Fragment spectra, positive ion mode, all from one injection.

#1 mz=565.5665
• [281.2949:16] = C18H37N2+
• [282.2797:100] = C18H36NO+
• [283.2833:20]
• [284.2878:3]
• [299.3054:20] = C18H39N2O+
• [300.3088:4]
• [309.3262:18] = C20H41N2+
• [310.3106:99] = C20H40NO+
• [311.3145:24]
• [312.3172:3]
• [327.3365:25] = C20H43N2O+
• [328.3387:6]
• [565.5665:10] = precursor
Which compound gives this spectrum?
[M+H]+ of C36H72N2O2; probably N-[2-(hexadecanoylamino)ethyl]octadecanamide, CCCCCCCCCCCCCCCCCC(=O)NCCNC(=O)CCCCCCCCCCCCCCC or a near isomer. Likely class: Fatty Acyls. RT 10.0 min.
Possible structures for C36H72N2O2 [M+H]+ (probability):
  0.73 N-[2-(hexadecanoylamino)ethyl]octadecanamide, CCCCCCCCCCCCCCCCCC(=O)NCCNC(=O)CCCCCCCCCCCCCCC
  0.27 none of these

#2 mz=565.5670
• [281.2956:16] = C18H37N2+
• [282.2795:100] = C18H36NO+
• [283.2827:18]
• [299.3059:23] = C18H39N2O+
• [300.3081:4]
• [309.3260:17] = C20H41N2+
• [310.3111:95] = C20H40NO+
• [311.3148:22]
• [312.3192:2]
• [327.3371:22] = C20H43N2O+
• [328.3416:5]
• [565.5643:8] = precursor
Which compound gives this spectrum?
[M+H]+ of C36H72N2O2; probably N-[2-(hexadecanoylamino)ethyl]octadecanamide, CCCCCCCCCCCCCCCCCC(=O)NCCNC(=O)CCCCCCCCCCCCCCC or a near isomer. Likely class: Fatty Acyls. RT 10.0 min.
Possible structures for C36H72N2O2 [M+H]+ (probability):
  0.73 N-[2-(hexadecanoylamino)ethyl]octadecanamide, CCCCCCCCCCCCCCCCCC(=O)NCCNC(=O)CCCCCCCCCCCCCCC
  0.27 none of these

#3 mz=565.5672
• [281.2958:18] = C18H37N2+
• [282.2797:100] = C18H36NO+
• [283.2831:18]
• [284.2865:2]
• [299.3056:22] = C18H39N2O+
• [300.3095:4]
• [309.3265:17] = C20H41N2+
• [310.3113:97] = C20H40NO+
• [311.3140:22]
• [327.3372:21] = C20H43N2O+
• [328.3396:5]
• [565.5663:7] = precursor
What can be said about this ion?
[M+H]+ of C36H72N2O2; probably N-[2-(hexadecanoylamino)ethyl]octadecanamide, CCCCCCCCCCCCCCCCCC(=O)NCCNC(=O)CCCCCCCCCCCCCCC or a near isomer. Likely class: Fatty Acyls. RT 10.1 min.
Possible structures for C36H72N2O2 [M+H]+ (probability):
  0.73 N-[2-(hexadecanoylamino)ethyl]octadecanamide, CCCCCCCCCCCCCCCCCC(=O)NCCNC(=O)CCCCCCCCCCCCCCC
  0.27 none of these

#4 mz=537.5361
• [190.8991:4]
• [223.0671:4]
• [256.2655:5]
• [281.2995:9]
• [282.2799:100] = C18H36NO+
• [283.2838:21]
• [299.3033:26]
• [318.7920:7]
• [319.8012:4]
• [336.8048:6]
• [363.7896:6]
• [366.1740:3]
• [371.1680:3]
• [381.8052:3]
• [408.7895:4]
• [426.8064:6]
• [453.7847:8]
• [489.8104:8]
• [537.5333:7] = precursor
Identity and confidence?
[M+H]+ of C34H68N2O2; a weak lead is N-[2-(hexadecanoylamino)ethyl]hexadecanamide, CCCCCCCCCCCCCCCC(=O)NCCNC(=O)CCCCCCCCCCCCCCC or something close to it. RT 10.1 min.
Possible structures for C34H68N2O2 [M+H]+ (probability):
  0.65 N-[2-(hexadecanoylamino)ethyl]hexadecanamide, CCCCCCCCCCCCCCCC(=O)NCCNC(=O)CCCCCCCCCCCCCCC
  0.35 none of these

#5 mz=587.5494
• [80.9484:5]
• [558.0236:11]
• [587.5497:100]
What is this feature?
Reads as inorganic or metal-containing ion. A better scan would help confirm this. RT 10.6 min.

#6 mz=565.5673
• [281.2934:18]
• [282.2807:82]
• [283.2813:17]
• [284.2863:3]
• [299.3052:17] = C18H39N2O+
• [309.3276:15] = C20H41N2+
• [310.3113:100] = C20H40NO+
• [311.3184:16]
• [327.3367:19] = C20H43N2O+
• [328.3430:3]
• [563.3877:5]
• [565.5657:7] = precursor
What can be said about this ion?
[M+H]+ of C36H72N2O2; probably N-[2-(hexadecanoylamino)ethyl]octadecanamide, CCCCCCCCCCCCCCCCCC(=O)NCCNC(=O)CCCCCCCCCCCCCCC or a near isomer. Likely class: Fatty Acyls. RT 10.6 min.
Possible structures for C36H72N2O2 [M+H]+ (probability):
  0.73 N-[2-(hexadecanoylamino)ethyl]octadecanamide, CCCCCCCCCCCCCCCCCC(=O)NCCNC(=O)CCCCCCCCCCCCCCC
  0.27 none of these

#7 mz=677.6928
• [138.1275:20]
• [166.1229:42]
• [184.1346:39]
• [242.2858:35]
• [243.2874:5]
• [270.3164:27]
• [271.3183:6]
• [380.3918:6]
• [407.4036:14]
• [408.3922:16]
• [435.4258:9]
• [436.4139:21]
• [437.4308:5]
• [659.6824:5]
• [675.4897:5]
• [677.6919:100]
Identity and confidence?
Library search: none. Formula: undetermined. Mass differences fit H2O to 659.6824. By mass alone: 166.1229 C10H16NO+, 138.1275 C9H16N+. RT 10.7 min.

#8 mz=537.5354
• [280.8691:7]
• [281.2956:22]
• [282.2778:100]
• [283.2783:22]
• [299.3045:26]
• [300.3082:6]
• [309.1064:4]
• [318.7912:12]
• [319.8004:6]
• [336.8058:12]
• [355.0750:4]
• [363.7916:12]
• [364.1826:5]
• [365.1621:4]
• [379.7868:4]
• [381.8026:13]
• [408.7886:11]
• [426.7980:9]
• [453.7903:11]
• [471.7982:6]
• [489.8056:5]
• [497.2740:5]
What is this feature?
Ion formula C34H69N2O2+; adduct and structure open. RT 10.7 min.

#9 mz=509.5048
• [226.2172:19] = C14H28NO+
• [227.2200:3]
• [243.2433:5] = C14H31N2O+
• [253.2640:15] = C16H33N2+
• [254.2482:97] = C16H32NO+
• [255.2514:15]
• [271.2752:16] = C16H35N2O+
• [281.2953:13] = C18H37N2+
• [282.2801:100] = C18H36NO+
• [283.2853:17]
• [299.3050:12] = C18H39N2O+
• [300.3068:3]
• [310.3114:16] = C20H40NO+
• [311.3144:4]
• [507.3246:2]
• [509.5044:4] = precursor
What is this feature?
[M+H]+ of C32H64N2O2; a weak lead is N-[2-(tetradecanoylamino)ethyl]hexadecanamide, CCCCCCCCCCCCCCCC(=O)NCCNC(=O)CCCCCCCCCCCCC or something close to it. Likely class: Fatty Acyls. RT 10.7 min.
Possible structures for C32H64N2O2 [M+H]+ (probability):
  0.50 N-[2-(tetradecanoylamino)ethyl]hexadecanamide, CCCCCCCCCCCCCCCC(=O)NCCNC(=O)CCCCCCCCCCCCC
  0.50 none of these

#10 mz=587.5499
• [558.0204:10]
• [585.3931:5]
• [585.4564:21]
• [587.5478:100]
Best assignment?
Reads as inorganic or metal-containing ion. A better scan would help confirm this. RT 11.1 min.

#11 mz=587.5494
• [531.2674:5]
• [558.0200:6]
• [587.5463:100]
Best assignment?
Reads as inorganic or metal-containing ion. A better scan would help confirm this. RT 11.1 min.

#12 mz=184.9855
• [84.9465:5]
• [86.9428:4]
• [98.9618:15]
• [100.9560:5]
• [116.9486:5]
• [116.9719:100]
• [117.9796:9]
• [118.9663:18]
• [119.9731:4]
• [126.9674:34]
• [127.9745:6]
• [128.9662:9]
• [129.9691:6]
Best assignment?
Reads as inorganic or metal-containing ion. RT 11.2 min.

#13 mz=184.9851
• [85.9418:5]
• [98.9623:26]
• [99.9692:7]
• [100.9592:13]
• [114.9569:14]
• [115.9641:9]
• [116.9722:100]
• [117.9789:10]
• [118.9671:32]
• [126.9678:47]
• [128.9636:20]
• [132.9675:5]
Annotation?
Reads as inorganic or metal-containing ion. RT 11.3 min.

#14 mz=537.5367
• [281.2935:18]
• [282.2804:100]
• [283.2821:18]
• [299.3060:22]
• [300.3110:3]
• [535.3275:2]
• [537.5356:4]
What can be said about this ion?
Ion formula probably C34H69N2O2+. A better scan would help confirm this. RT 11.5 min.

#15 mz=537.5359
• [281.2947:18] = C18H37N2+
• [282.2795:100] = C18H36NO+
• [283.2830:19]
• [284.2865:2]
• [299.3058:22] = C18H39N2O+
• [300.3084:5]
• [537.5341:4] = precursor
Annotation?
[M+H]+ of C34H68N2O2; a weak lead is N-[2-(hexadecanoylamino)ethyl]hexadecanamide, CCCCCCCCCCCCCCCC(=O)NCCNC(=O)CCCCCCCCCCCCCCC or something close to it. Likely class: Fatty Acyls. RT 11.6 min.
Possible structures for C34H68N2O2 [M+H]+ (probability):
  0.68 N-[2-(hexadecanoylamino)ethyl]hexadecanamide, CCCCCCCCCCCCCCCC(=O)NCCNC(=O)CCCCCCCCCCCCCCC
  0.32 none of these

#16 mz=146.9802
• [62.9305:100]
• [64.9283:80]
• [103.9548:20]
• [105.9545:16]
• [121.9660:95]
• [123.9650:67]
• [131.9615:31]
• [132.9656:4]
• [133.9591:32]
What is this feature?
Reads as inorganic or metal-containing ion. RT 11.6 min.

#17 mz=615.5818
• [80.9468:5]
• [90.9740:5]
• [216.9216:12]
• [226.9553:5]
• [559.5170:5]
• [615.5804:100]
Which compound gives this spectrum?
Ion formula C38H76N2NaO2+; adduct and structure open. This ion alone may not settle the call. RT 12.0 min.

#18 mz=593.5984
• [82.9451:4]
• [252.8715:3]
• [252.9654:3]
• [282.2837:4]
• [309.3271:27] = C20H41N2+
• [310.3097:100] = C20H40NO+
• [311.3159:21]
• [312.3065:3]
• [327.3368:33] = C20H43N2O+
• [328.3367:7]
• [593.5981:9] = precursor
Best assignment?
[M+H]+ of C38H76N2O2; probably CCCCCCCCCCCCCCCCCC(=O)NCCNC(=O)CCCCCCCCCCCCCCCCC or a near isomer. RT 12.1 min.
Possible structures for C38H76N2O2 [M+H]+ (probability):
  0.75 CCCCCCCCCCCCCCCCCC(=O)NCCNC(=O)CCCCCCCCCCCCCCCCC
  0.25 none of these

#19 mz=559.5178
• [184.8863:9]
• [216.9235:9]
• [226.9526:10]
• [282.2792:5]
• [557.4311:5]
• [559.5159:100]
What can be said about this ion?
Reads as inorganic or metal-containing ion. A better scan would help confirm this. RT 12.1 min.

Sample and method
Organism: Acinonyx jubatus
Mass spectrometer: maXis
Material: feces
Health: healthy
Treatment: Special Beef diet
Title: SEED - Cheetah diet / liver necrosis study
